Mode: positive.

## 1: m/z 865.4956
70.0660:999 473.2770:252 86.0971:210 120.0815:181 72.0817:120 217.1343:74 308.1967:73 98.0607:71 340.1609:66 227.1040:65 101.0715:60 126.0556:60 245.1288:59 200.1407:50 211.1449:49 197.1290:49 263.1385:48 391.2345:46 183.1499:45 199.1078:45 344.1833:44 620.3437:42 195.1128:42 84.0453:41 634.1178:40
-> By mass alone: 126.0556 C6H8NO2+, 120.0815 C8H10N+, 101.0715 C4H9N2O+, 98.0607 C5H8NO+, 86.0971 C5H12N+. It comes off at 12.7 min.

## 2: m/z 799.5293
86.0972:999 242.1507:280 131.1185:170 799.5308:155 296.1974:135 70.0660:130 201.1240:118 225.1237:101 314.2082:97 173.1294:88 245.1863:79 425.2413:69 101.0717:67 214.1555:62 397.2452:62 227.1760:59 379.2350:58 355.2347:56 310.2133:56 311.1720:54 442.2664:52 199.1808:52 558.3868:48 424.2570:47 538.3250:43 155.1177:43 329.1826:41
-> By mass alone: 173.1294 C8H17N2O2+, 131.1185 C6H15N2O+, 101.0717 C4H9N2O+, 86.0972 C5H12N+. It comes off at 12.7 min.

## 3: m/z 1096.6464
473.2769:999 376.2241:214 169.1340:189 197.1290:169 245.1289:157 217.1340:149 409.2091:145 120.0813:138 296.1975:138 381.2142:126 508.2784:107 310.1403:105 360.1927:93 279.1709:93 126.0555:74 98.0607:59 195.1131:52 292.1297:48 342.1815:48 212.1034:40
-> Ion formula probably C54H86N11O13+. It comes off at 12.7 min.

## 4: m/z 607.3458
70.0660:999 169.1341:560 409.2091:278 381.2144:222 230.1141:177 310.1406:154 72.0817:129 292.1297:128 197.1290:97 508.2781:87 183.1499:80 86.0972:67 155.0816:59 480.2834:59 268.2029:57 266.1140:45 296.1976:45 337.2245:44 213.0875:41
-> Ion formula probably C29H47N6O8+. It comes off at 12.7 min.

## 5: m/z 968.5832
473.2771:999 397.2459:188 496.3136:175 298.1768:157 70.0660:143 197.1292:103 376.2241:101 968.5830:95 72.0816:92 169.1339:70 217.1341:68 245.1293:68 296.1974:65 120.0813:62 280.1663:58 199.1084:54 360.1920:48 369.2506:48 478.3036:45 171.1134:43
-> [M+H]+ of C49H77N9O11; a weak lead is CC(C)CC(NC(=O)C(Cc1ccccc1)NC(=O)C1CCCN1C(=O)C1CCCN1C(=O)C(NC(=O)C(NC(=O)C(NC(=O)C1CCCN1C(=O)C(N)C(C)O)C(C)C)C(C)C)C(C)C)C(=O)O or something close to it. Class: Polypeptides. It comes off at 12.7 min.
Structure candidates for C49H77N9O11 [M+H]+, most likely first: 0.29 CC(C)CC(NC(=O)C(Cc1ccccc1)NC(=O)C1CCCN1C(=O)C1CCCN1C(=O)C(NC(=O)C(NC(=O)C(NC(=O)C1CCCN1C(=O)C(N)C(C)O)C(C)C)C(C)C)C(C)C)C(=O)O; 0.71 something else

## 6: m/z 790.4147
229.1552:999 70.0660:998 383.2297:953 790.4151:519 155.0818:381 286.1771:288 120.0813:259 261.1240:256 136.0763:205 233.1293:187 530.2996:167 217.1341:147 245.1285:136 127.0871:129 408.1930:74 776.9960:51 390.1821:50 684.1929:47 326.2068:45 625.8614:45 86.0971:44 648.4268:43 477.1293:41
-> [M+H]+ of C41H55N7O9; a weak lead is CCC(C)C(NC(=O)C1CCCN1C(=O)CNC(=O)C1CCCN1C(=O)C(Cc1ccccc1)NC(=O)C1CCCN1C(=O)C(N)Cc1ccc(O)cc1)C(=O)O or something close to it. It comes off at 12.8 min.
Structure candidates for C41H55N7O9 [M+H]+, most likely first: 0.68 CCC(C)C(NC(=O)C1CCCN1C(=O)CNC(=O)C1CCCN1C(=O)C(Cc1ccccc1)NC(=O)C1CCCN1C(=O)C(N)Cc1ccc(O)cc1)C(=O)O; 0.03 CC(C)CC(NC(=O)C1CCCN1C(=O)CNC(=O)C1CCCN1C(=O)C(Cc1ccccc1)NC(=O)C1CCCN1C(=O)C(N)Cc1ccc(O)cc1)C(=O)O (in silico); 0.29 something else

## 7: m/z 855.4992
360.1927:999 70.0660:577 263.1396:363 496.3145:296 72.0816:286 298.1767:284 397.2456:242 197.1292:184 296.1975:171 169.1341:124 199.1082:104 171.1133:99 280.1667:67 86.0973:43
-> [M+H]+ of C43H66N8O10; a weak lead is CC(C)C(NC(=O)C(NC(=O)C1CCCN1C(=O)C(N)C(C)O)C(C)C)C(=O)NC(C(=O)N1CCCC1C(=O)N1CCCC1C(=O)NC(Cc1ccccc1)C(=O)O)C(C)C or something close to it. Class: Polypeptides. It comes off at 12.8 min.
Structure candidates for C43H66N8O10 [M+H]+, most likely first: 0.51 CC(C)C(NC(=O)C(NC(=O)C1CCCN1C(=O)C(N)C(C)O)C(C)C)C(=O)NC(C(=O)N1CCCC1C(=O)N1CCCC1C(=O)NC(Cc1ccccc1)C(=O)O)C(C)C; 0.49 something else

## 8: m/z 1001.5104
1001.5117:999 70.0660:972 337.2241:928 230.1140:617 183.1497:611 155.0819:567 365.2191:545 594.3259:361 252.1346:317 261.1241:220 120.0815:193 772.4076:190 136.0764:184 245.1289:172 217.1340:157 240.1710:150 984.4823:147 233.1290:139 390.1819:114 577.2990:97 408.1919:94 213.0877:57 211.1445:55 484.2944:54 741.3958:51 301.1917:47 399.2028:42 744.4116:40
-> [M+H]+ of C50H68N10O12; a weak lead is CCC(C)C(NC(=O)C1CCCN1C(=O)CNC(=O)C1CCCN1C(=O)C(Cc1ccccc1)NC(=O)C1CCCN1C(=O)C(N)Cc1ccc(O)cc1)C(=O)N1CCCC1C(=O)NC(CC(N)=O)C(=O)O or something close to it. It comes off at 12.8 min.
Structure candidates for C50H68N10O12 [M+H]+, most likely first: 0.41 CCC(C)C(NC(=O)C1CCCN1C(=O)CNC(=O)C1CCCN1C(=O)C(Cc1ccccc1)NC(=O)C1CCCN1C(=O)C(N)Cc1ccc(O)cc1)C(=O)N1CCCC1C(=O)NC(CC(N)=O)C(=O)O; 0.59 something else

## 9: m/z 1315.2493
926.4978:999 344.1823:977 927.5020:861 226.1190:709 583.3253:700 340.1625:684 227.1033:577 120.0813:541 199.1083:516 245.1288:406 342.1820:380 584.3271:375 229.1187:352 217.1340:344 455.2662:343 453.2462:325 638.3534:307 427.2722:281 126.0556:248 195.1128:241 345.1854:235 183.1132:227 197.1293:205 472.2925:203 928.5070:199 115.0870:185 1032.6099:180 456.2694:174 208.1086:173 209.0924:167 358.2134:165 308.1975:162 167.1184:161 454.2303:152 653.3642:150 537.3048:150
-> By mass alone: 167.1184 C9H15N2O+, 126.0556 C6H8NO2+, 120.0813 C8H10N+, 115.0870 C5H11N2O+. It comes off at 12.8 min.

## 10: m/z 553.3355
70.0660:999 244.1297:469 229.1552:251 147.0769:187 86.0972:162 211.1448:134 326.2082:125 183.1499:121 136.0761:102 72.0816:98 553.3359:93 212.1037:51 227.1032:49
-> [M+H]+ of C26H44N6O7; a weak lead is CC(C)CC(N)C(=O)N1CCCC1C(=O)NC(C(=O)N1CCCC1C(=O)NC(CCC(N)=O)C(=O)O)C(C)C or something close to it. It comes off at 12.8 min.
Structure candidates for C26H44N6O7 [M+H]+, most likely first: 0.32 CC(C)CC(N)C(=O)N1CCCC1C(=O)NC(C(=O)N1CCCC1C(=O)NC(CCC(N)=O)C(=O)O)C(C)C; 0.68 something else

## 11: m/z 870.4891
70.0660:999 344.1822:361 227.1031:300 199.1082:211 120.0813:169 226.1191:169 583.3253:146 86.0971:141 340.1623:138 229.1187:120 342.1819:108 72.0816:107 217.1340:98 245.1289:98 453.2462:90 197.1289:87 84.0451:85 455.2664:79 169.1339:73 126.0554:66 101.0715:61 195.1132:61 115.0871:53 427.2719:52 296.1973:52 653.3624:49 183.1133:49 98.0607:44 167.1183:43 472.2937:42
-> By mass alone: 169.1339 C9H17N2O+, 126.0554 C6H8NO2+, 120.0813 C8H10N+, 86.0971 C5H12N+, 84.0451 C4H6NO+. It comes off at 12.9 min.

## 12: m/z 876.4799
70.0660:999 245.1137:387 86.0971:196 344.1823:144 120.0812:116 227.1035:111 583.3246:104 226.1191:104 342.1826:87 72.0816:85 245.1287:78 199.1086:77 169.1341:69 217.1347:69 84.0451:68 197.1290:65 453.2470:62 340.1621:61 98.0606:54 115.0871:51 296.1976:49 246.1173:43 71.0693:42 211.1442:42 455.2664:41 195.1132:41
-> By mass alone: 169.1341 C9H17N2O+, 120.0812 C8H10N+, 98.0606 C5H8NO+, 86.0971 C5H12N+, 84.0451 C4H6NO+. It comes off at 12.9 min.

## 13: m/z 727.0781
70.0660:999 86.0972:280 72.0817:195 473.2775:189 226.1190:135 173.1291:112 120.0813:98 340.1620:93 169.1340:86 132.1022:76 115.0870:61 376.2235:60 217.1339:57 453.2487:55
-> By mass alone: 173.1291 C8H17N2O2+, 169.1340 C9H17N2O+, 132.1022 C6H14NO2+, 120.0813 C8H10N+, 86.0972 C5H12N+. It comes off at 12.9 min.

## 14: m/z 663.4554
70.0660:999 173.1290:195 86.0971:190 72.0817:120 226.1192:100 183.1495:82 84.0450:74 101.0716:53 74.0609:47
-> By mass alone: 173.1290 C8H17N2O2+, 101.0716 C4H9N2O+, 86.0971 C5H12N+, 84.0450 C4H6NO+. It comes off at 12.9 min.

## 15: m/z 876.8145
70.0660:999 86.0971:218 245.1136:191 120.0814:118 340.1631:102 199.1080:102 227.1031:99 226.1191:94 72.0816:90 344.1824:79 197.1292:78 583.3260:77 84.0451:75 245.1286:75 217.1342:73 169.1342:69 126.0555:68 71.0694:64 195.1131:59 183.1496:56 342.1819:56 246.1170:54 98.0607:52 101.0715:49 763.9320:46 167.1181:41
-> By mass alone: 169.1342 C9H17N2O+, 126.0555 C6H8NO2+, 120.0814 C8H10N+, 86.0971 C5H12N+, 84.0451 C4H6NO+. It comes off at 12.9 min.

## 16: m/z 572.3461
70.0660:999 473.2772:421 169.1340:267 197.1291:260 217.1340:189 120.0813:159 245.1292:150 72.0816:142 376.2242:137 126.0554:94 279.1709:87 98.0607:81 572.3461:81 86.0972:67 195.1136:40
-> [M+H]+ of C30H45N5O6; a weak lead is CC(C)CC(NC(=O)C(Cc1ccccc1)NC(=O)C1CCCN1C(=O)C1CCCN1C(=O)C(N)C(C)C)C(=O)O or something close to it. It comes off at 13.0 min.
Structure candidates for C30H45N5O6 [M+H]+, most likely first: 0.51 CC(C)CC(NC(=O)C(Cc1ccccc1)NC(=O)C1CCCN1C(=O)C1CCCN1C(=O)C(N)C(C)C)C(=O)O; 0.49 something else

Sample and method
Source: Pseudomonas fluorescens
Instrument: Q Exactive
Preparation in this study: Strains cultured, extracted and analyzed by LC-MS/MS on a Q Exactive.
Sample metadata: strain: Pf3
Data set: Tiny Earth JGI strains Batch 1
